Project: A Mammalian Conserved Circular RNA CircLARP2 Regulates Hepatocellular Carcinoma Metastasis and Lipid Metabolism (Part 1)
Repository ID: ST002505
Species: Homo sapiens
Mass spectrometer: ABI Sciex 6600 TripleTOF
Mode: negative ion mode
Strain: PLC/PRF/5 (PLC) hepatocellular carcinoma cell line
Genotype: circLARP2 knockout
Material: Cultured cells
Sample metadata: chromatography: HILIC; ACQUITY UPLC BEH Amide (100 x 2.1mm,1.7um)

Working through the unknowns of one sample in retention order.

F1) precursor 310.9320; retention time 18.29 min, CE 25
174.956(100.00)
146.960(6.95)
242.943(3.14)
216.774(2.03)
Likely inorganic or metal-containing ion. The spectrum may be mixed.

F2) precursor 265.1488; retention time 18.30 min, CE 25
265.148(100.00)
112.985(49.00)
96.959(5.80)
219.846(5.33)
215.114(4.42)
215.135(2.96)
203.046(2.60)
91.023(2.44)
Best ion formula, uncertain: C12H25O4S-.

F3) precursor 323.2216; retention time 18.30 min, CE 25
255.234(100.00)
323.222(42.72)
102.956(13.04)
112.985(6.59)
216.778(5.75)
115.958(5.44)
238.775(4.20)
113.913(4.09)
Tentatively Palmitic acid, CCCCCCCCCCCCCCCC(=O)O or a related isomer (C16H32O2, [M-H+HCOONa]-). This ion alone may not settle the call.
Peak assignments: 323.222 = C17H32NaO4- (precursor); 255.234 = C16H31O2- (CHNaO2 lost); 112.985 = C2H2NaO4-

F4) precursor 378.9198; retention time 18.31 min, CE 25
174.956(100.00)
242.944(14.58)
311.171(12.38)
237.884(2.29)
Likely inorganic or metal-containing ion. A better scan would help confirm this.

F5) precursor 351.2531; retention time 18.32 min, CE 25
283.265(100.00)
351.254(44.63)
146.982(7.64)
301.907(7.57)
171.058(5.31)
Best ion formula, uncertain: C19H36NaO4-. This ion alone may not settle the call.
Peak assignments: 351.254 = C19H36NaO4- (precursor); 283.265 = C18H35O2- (CHNaO2 lost)

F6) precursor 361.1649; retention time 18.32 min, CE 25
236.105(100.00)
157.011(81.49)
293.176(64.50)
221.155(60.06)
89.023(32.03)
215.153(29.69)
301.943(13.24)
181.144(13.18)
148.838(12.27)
Ion formula C18H26NaO6-; adduct and structure open. This ion alone may not settle the call.

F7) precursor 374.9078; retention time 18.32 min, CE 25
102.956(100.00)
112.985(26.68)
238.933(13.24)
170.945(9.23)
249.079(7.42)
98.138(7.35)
Likely salt cluster ion: C5H5O10ClNa5-.

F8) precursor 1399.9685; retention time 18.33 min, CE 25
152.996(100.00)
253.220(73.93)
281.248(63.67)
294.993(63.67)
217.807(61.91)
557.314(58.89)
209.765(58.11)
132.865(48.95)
Tentatively the lipid CL 68:4 (C77H142O17P2, [M-H]-).

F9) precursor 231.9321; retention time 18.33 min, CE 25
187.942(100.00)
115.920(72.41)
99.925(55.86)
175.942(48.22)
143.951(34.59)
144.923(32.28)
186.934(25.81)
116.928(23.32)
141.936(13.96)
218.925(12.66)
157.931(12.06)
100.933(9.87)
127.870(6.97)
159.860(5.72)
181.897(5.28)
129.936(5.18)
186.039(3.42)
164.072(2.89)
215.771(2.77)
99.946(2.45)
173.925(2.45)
Likely inorganic or metal-containing ion.

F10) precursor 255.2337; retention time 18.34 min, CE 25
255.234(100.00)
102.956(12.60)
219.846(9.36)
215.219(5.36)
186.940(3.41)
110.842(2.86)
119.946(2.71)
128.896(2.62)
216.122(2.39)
Best ion formula, uncertain: C16H31O2-. A better scan would help confirm this.

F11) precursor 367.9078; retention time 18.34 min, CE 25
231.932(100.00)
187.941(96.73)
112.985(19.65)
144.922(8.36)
Likely inorganic or metal-containing ion.

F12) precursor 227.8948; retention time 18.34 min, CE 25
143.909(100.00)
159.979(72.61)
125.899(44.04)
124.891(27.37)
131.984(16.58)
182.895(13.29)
Likely inorganic or metal-containing ion.

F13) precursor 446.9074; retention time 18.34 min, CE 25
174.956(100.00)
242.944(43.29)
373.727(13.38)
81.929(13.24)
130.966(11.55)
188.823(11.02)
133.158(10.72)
Likely inorganic or metal-containing ion.

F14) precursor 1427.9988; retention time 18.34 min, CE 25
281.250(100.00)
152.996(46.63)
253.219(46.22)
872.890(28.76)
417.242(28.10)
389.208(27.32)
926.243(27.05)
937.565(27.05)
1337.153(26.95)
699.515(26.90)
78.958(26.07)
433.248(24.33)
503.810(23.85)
Best ion formula, uncertain: C79H145O17P2-. A better scan would help confirm this.

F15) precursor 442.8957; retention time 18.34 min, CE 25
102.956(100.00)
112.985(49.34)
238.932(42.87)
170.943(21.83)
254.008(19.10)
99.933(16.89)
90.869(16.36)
Likely inorganic or metal-containing ion.

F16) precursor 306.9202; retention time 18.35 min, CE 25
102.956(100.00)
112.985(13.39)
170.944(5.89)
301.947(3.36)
Likely inorganic or metal-containing ion.
